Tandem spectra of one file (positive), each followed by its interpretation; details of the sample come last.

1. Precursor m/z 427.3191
267.174 : 999 <C19H23O+>
173.097 : 518 <C12H13O+>
363.266 : 491
191.109 : 471
185.134 : 459 <C14H17+>
135.119 : 434
145.104 : 381
409.309 : 369
183.118 : 344 <C14H15+>
147.120 : 334
Tentative composition C28H43O3+. This scan alone may not settle the call. (p = 0.81). Eluted at 7.1 min.

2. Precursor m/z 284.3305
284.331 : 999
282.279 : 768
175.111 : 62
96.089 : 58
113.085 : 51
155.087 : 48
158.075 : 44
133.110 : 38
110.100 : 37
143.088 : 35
Tentative composition C19H42N+. This scan alone may not settle the call. Eluted at 7.2 min.

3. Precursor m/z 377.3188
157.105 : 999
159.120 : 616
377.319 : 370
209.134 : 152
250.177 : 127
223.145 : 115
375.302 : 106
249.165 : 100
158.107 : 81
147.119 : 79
Small ions: 147.119 C11H15+. No formula scored well. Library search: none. Eluted at 7.2 min.

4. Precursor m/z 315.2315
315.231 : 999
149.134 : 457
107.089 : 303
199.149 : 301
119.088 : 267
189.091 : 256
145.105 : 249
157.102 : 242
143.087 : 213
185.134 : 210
Tentative composition C21H31O2+. This scan alone may not settle the call. Eluted at 7.3 min.

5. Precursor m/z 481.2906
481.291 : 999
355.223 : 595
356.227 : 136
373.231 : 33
Tentative composition C28H42NaO5+. This scan alone may not settle the call. Eluted at 7.3 min.

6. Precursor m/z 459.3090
149.135 : 999
315.232 : 746 <C21H31O2+>
457.350 : 688
191.109 : 482 <C12H15O2+>
219.212 : 437 <C16H27+>
245.154 : 368 <C16H21O2+>
147.119 : 201
163.149 : 197 <C12H19+>
316.236 : 195
107.091 : 190
Likely formula C28H42O5 ([M+H]+, ion C28H43O5+). (p = 0.84). Eluted at 7.3 min.
Ranked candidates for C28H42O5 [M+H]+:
- Chaxine B, CC(C)C(C)C=CC(C)C1CCC2C(=CC(=O)OC3(C)CCC(O)CC3=O)C(=O)CCC21C (0.19)
- none of these (0.81)

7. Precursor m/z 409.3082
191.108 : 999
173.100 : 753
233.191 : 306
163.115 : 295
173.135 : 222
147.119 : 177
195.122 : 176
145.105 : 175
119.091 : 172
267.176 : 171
Tentative composition C28H41O2+. This ion alone may not settle the call. Some main peaks are unassigned, so the spectrum may be mixed. Eluted at 7.4 min.

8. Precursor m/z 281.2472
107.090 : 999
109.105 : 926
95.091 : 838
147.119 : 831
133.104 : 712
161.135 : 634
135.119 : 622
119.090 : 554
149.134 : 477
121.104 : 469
Composition C18H33O2+; not identified further. This scan alone may not settle the call. Some main peaks are unassigned, so the spectrum may be mixed. Eluted at 7.4 min.

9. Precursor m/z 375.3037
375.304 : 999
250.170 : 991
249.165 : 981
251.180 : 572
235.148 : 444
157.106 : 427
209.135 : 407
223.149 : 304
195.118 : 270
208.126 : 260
No formula scored well. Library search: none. Eluted at 7.5 min.

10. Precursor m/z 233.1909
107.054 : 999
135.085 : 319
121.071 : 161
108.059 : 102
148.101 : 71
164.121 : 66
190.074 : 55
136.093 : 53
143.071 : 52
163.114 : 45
Tentative composition C16H25O+. This spectrum alone may not be enough to confirm it. Some main peaks are unassigned, so the spectrum may be mixed. Eluted at 7.5 min.

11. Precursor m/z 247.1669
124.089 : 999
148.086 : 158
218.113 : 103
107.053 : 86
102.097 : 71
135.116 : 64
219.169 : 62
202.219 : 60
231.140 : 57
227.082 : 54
Tentative composition C12H19N6+. This scan alone may not settle the call. Some main peaks are unassigned, so the spectrum may be mixed. Eluted at 7.5 min.

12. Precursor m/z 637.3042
581.242 : 999 <C29H43O8P2+ (C4H8 lost)>
393.087 : 661 <C15H23O8P2+>
337.021 : 595
525.180 : 507 <C25H35O8P2+>
582.250 : 372 <C29H44O8P2+•>
147.118 : 210 <C11H15+>
469.117 : 149 <C21H27O8P2+>
394.088 : 144
526.188 : 129 <C25H36O8P2+•>
239.044 : 86 <C4H17O7P2+>
Tentative composition C33H51O8P2+. (p = 0.58). Eluted at 7.6 min.
Ranked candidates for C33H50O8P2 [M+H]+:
- CC(C)(C)c1ccc(OP2(=O)OCC3(CO2)COP(=O)(Oc2ccc(C(C)(C)C)cc2C(C)(C)C)OC3)c(C(C)(C)C)c1 (0.47)
- none of these (0.53)

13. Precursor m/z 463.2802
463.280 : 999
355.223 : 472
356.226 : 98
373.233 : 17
Tentative composition C28H40NaO4+. This scan alone may not settle the call. Eluted at 7.8 min.

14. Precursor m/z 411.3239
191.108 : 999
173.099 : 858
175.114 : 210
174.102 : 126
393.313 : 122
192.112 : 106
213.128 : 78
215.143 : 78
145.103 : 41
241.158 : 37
Likely formula C28H42O2 ([M+H]+, ion C28H43O2+). Eluted at 7.8 min.

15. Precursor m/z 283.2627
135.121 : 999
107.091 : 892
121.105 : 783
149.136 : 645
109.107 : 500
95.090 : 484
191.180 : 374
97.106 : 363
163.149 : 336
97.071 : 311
Tentative composition C18H35O2+. This scan alone may not settle the call. Some main peaks are unassigned, so the spectrum may be mixed. Eluted at 7.8 min.

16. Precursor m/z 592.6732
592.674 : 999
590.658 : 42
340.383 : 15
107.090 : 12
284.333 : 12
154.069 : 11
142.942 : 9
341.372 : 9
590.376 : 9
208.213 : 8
Tentative composition C41H86N+. Eluted at 7.9 min.

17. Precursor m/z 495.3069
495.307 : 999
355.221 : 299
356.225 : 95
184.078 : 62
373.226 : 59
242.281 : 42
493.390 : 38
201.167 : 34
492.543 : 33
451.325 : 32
No formula scored well. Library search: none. Eluted at 7.9 min.

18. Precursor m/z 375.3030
250.172 : 999 <C19H22+•>
249.164 : 886 <C19H21+>
375.303 : 852 <precursor>
235.148 : 673 <C18H19+>
209.132 : 538 <C16H17+>
251.179 : 528 <C19H23+>
223.149 : 425 <C17H19+>
157.104 : 340
195.118 : 294 <C15H15+>
208.125 : 249 <C16H16+•>
Tentative composition C28H39+. This ion alone may not settle the call. (p = 0.81). Eluted at 8.0 min.

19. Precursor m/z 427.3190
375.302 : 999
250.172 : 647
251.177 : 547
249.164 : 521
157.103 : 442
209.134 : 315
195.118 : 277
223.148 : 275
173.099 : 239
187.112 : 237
Composition C28H43O3+; not identified further. This scan alone may not settle the call. Eluted at 8.0 min.

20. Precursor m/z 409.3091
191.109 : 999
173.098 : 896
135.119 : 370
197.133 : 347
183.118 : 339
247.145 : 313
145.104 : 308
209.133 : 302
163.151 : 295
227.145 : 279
Tentative composition C28H41O2+. Some main peaks are unassigned, so the spectrum may be mixed. Eluted at 8.0 min.

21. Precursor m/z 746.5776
294.278 : 999
276.269 : 845 <C19H34N+>
272.258 : 557 <C16H34NO2+>
566.511 : 556 <C39H66O2+•>
259.242 : 496 <C19H31+>
277.253 : 423 <C19H33O+>
282.279 : 417 <C18H36NO+>
548.503 : 285 <C35H66NO3+>
295.283 : 274
567.514 : 186
Composition C41H80NO10+; not identified further. Likely class: Sphingolipids. (p = 0.99). Eluted at 8.1 min.

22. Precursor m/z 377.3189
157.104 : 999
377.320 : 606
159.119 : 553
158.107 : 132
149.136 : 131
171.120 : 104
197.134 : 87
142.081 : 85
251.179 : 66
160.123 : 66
Tentative composition C28H41+. This ion alone may not settle the call. Some main peaks are unassigned, so the spectrum may be mixed. Eluted at 8.1 min.

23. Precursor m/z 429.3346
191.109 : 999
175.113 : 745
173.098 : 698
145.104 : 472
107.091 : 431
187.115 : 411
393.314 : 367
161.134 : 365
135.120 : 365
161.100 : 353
Precursor loses 2 H2O to 393.314. Candidate ion formulas, none certain: C28H45O3+, score 0.89. Under C28H45O3+: assigned ions: 393.314 C28H41O+, 191.109 C12H15O2+, 175.113 C12H15O+, 173.098 C12H13O+, 161.134 C12H17+. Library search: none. Eluted at 8.2 min.

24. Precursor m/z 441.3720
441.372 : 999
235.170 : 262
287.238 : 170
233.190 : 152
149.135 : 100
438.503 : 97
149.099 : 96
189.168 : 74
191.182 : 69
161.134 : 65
Likely formula C30H48O2 ([M+H]+, ion C30H49O2+). Eluted at 8.2 min.

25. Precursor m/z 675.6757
338.341 : 999 <C22H44NO+>
321.313 : 375
339.344 : 167
303.303 : 166 <C17H39N2O2+>
135.120 : 106
149.135 : 97
340.392 : 94
121.106 : 88
109.106 : 79
114.097 : 75
Tentative composition C44H87N2O2+. This scan alone may not settle the call. (p = 0.83). Eluted at 8.4 min.

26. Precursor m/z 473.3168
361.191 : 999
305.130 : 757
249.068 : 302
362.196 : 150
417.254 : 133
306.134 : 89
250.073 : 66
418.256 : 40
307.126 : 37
Candidate ion formulas, none certain: C31H41N2O2+, score 0.11. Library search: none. Eluted at 8.5 min.

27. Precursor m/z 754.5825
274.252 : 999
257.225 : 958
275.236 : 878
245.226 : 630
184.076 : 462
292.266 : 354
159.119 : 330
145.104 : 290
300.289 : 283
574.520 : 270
Precursor loses C6H12O6 to 574.520. Small ions: 159.119 C12H15+. No formula scored well. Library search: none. Eluted at 8.5 min.

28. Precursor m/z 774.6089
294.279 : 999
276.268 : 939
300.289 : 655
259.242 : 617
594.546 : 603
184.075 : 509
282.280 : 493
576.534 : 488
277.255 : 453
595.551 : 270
Precursor loses C6H12O6 to 594.546. No formula scored well. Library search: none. Eluted at 8.6 min.

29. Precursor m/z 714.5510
262.253 : 999 <C18H32N+>
276.269 : 233 <C19H34N+>
263.256 : 187
245.227 : 167 <C18H29+>
516.481 : 143 <C34H62NO2+>
272.261 : 123 <C16H34NO2+>
259.242 : 80 <C19H31+>
258.242 : 76 <C15H32NO2+>
280.260 : 70
368.317 : 68 <C22H42NO3+>
Likely formula C40H75NO9 ([M+H]+, ion C40H76NO9+). Likely class: Sphingolipids. (p = 0.91). Eluted at 8.6 min.

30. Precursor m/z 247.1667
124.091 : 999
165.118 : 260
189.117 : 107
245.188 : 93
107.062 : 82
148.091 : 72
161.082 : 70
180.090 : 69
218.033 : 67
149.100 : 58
Tentative composition C12H19N6+. This scan alone may not settle the call. Some main peaks are unassigned, so the spectrum may be mixed. Eluted at 8.6 min.

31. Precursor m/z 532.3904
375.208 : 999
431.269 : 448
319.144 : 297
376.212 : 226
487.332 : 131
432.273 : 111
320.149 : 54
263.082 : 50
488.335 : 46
Tentative composition C32H55NO3P+. This scan alone may not settle the call. Eluted at 8.6 min.

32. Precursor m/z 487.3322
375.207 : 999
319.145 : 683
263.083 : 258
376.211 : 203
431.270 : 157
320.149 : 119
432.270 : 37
Tentative composition C30H48O3P+. This scan alone may not settle the call. Eluted at 8.6 min.

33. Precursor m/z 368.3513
368.355 : 999 <precursor>
312.326 : 440 <C20H42NO+ (C3H4O lost)>
280.300 : 400 <C19H38N+ (C4H8O2 lost)>
282.316 : 341 <C19H40N+ (C4H6O2 lost)>
366.408 : 334
296.333 : 260 <C20H42N+ (C3H4O2 lost)>
308.330 : 260
298.310 : 217 <C19H40NO+ (C4H6O lost)>
338.346 : 214 <C22H44NO+ (CH2O lost)>
366.368 : 149
Tentative composition C23H46NO2+. This scan alone may not settle the call. (p = 0.81). Eluted at 8.7 min.

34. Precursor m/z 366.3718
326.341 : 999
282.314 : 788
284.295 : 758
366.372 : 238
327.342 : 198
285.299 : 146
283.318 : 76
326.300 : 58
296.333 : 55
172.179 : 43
Composition C24H48NO+; not identified further. This scan alone may not settle the call. Eluted at 8.8 min.

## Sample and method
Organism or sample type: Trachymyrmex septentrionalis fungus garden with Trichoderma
Instrument: impact
Preparation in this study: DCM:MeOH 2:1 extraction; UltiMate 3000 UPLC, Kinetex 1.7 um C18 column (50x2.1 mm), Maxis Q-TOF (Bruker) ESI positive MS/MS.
This injection: material: fungus garden; extract: dichloromethane-methanol 2:1; treatment: Trichoderma sp. JKS1884
Study: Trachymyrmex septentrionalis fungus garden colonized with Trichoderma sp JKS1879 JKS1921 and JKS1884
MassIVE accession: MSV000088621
